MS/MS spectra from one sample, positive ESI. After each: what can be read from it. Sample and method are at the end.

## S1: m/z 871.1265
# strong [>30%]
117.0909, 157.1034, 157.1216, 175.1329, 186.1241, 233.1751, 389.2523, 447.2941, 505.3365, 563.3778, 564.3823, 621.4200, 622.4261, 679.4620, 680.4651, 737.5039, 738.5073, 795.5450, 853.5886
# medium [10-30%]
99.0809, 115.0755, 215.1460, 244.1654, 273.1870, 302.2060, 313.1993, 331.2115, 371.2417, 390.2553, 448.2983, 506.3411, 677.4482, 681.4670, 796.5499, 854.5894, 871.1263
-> Low-mass fragments fit 115.0755 C6H11O2+, 99.0809 C6H11O+. Retention time: 642 s.

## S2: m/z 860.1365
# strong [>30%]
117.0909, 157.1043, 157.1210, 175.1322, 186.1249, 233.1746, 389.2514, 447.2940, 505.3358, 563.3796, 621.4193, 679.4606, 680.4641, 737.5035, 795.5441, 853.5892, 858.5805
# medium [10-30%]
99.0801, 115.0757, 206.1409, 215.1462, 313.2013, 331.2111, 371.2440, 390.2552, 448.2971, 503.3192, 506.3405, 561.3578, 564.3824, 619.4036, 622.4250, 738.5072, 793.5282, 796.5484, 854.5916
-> Low-mass fragments fit 115.0757 C6H11O2+. Retention time: 646 s.

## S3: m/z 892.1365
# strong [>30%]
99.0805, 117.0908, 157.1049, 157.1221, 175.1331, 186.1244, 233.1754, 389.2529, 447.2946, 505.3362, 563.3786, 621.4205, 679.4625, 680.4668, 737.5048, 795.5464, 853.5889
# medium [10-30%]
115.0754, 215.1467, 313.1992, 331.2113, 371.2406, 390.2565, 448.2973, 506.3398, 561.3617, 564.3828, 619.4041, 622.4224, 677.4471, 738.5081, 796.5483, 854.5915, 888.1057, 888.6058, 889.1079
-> Low-mass fragments fit 115.0754 C6H11O2+. Retention time: 653 s.

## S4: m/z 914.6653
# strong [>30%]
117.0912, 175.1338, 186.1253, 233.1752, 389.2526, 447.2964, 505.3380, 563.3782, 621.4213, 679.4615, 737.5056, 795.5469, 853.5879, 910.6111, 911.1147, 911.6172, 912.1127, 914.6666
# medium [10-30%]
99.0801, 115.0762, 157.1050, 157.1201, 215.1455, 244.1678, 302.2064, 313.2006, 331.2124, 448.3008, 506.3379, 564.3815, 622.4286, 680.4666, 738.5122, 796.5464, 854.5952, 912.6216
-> Low-mass fragments fit 117.0912 C6H13O2+. Retention time: 656 s.

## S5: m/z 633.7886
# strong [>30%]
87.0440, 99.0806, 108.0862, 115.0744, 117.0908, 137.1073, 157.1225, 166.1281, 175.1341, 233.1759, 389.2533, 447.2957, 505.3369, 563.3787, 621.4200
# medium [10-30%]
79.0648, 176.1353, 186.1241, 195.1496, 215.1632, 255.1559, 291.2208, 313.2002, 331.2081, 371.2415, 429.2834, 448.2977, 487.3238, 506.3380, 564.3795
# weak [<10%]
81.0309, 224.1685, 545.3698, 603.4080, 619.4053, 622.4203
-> Low-mass fragments fit 157.1225 C9H17O2+, 137.1073 C8H13N2+, 99.0806 C6H11O+, 87.0440 C4H7O2+. Retention time: 679 s.

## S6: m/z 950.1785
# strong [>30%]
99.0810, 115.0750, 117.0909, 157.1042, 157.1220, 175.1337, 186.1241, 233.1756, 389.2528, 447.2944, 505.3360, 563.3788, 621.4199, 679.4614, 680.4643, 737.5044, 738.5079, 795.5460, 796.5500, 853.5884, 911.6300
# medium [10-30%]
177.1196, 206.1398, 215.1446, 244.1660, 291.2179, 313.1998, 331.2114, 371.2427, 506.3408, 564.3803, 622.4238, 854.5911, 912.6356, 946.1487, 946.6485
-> Low-mass fragments fit 99.0810 C6H11O+. Retention time: 680 s.

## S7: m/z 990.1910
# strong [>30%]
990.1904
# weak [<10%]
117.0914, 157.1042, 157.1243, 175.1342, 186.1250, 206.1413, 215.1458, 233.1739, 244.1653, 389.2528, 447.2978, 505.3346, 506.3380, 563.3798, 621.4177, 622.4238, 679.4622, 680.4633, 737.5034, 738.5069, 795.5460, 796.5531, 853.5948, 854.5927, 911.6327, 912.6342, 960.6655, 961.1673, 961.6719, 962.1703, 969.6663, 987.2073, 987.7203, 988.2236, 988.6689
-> Low-mass fragments fit 117.0914 C6H13O2+. Retention time: 688 s.

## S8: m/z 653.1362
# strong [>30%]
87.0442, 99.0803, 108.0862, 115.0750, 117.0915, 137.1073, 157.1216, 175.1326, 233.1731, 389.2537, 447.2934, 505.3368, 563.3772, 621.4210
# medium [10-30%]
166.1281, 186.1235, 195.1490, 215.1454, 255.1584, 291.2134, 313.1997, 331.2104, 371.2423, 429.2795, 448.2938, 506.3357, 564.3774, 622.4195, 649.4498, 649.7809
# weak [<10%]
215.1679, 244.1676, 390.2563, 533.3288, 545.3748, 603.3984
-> Low-mass fragments fit 137.1073 C8H13N2+, 117.0915 C6H13O2+, 87.0442 C4H7O2+. Retention time: 691 s.

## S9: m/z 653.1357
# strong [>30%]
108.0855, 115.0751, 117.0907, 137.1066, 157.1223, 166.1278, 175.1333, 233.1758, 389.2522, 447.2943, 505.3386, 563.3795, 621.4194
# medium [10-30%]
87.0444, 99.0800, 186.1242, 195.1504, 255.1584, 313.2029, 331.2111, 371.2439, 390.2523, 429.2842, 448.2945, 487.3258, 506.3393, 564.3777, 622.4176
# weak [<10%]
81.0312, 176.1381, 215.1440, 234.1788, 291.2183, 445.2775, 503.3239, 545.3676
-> Low-mass fragments fit 157.1223 C9H17O2+, 137.1066 C8H13N2+, 87.0444 C4H7O2+. Retention time: 694 s.

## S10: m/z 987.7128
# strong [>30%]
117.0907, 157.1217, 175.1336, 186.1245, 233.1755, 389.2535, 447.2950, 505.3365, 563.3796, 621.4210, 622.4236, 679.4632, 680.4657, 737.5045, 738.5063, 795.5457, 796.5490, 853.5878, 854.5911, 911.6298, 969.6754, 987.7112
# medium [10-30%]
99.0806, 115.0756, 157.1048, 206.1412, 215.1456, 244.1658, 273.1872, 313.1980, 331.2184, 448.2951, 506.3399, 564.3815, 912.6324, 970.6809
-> Low-mass fragments fit 115.0756 C6H11O2+, 99.0806 C6H11O+. Retention time: 694 s.

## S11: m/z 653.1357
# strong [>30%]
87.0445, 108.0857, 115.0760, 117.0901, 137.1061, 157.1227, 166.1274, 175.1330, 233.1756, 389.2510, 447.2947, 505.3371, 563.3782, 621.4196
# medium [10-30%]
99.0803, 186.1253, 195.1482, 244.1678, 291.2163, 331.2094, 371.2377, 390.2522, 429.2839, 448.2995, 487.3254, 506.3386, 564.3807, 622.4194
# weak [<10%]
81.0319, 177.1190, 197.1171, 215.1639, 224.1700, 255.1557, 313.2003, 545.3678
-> Low-mass fragments fit 157.1227 C9H17O2+, 115.0760 C6H11O2+, 87.0445 C4H7O2+. Retention time: 696 s.

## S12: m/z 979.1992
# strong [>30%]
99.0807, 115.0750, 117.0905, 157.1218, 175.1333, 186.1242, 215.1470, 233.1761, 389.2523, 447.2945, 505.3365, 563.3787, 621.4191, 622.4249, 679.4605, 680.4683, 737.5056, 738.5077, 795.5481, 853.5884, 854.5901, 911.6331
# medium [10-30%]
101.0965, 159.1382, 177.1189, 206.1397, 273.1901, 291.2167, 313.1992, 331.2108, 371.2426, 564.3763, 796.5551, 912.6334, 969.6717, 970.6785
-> Low-mass fragments fit 159.1382 C9H19O2+, 101.0965 C6H13O+, 99.0807 C6H11O+. Retention time: 697 s.

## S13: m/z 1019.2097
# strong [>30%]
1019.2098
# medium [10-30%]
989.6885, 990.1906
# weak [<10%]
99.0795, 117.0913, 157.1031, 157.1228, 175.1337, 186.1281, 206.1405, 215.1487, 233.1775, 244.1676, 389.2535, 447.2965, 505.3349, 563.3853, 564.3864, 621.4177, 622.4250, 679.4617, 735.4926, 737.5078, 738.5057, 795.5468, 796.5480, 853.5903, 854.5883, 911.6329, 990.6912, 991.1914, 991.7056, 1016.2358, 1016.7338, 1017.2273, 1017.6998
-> Low-mass fragments fit 157.1228 C9H17O2+, 117.0913 C6H13O2+. Retention time: 703 s.

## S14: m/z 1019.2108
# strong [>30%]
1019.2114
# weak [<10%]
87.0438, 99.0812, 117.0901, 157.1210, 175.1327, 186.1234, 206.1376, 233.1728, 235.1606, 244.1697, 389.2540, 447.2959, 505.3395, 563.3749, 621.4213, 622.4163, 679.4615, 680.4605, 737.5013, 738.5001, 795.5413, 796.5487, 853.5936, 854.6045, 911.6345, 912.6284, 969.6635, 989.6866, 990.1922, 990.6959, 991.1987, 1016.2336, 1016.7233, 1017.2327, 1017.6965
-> Low-mass fragments fit 99.0812 C6H11O+, 87.0438 C4H7O2+. Retention time: 704 s.

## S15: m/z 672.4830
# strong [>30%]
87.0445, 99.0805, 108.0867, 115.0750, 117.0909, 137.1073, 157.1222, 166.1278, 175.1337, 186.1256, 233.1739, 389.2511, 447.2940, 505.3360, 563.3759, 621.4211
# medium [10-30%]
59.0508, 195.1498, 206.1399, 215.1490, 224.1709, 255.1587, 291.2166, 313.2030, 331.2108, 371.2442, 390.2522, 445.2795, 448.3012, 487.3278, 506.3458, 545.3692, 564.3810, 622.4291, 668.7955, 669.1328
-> Low-mass fragments fit 137.1073 C8H13N2+, 87.0445 C4H7O2+. Retention time: 709 s.

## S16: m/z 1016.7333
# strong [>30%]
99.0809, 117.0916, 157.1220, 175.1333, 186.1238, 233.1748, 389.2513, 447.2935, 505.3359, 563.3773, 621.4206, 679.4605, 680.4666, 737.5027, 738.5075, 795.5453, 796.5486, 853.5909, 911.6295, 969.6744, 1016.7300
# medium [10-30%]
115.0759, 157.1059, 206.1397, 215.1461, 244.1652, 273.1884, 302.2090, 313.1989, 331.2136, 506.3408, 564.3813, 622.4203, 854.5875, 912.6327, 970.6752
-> Low-mass fragments fit 117.0916 C6H13O2+, 115.0759 C6H11O2+, 99.0809 C6H11O+. Retention time: 714 s.

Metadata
Source given for the study: food metagenome
Mass spectrometer: maXis
Sample metadata: setting: solid material, frozen; extract: ethanol-water (19:1); material: Algae_dried; method: C18 reverse phase UHPLC, ESI positive, Bruker maXis impact HD; food category: food_source_NOS
Project: GFOP - Food - Beverage - Data set 1
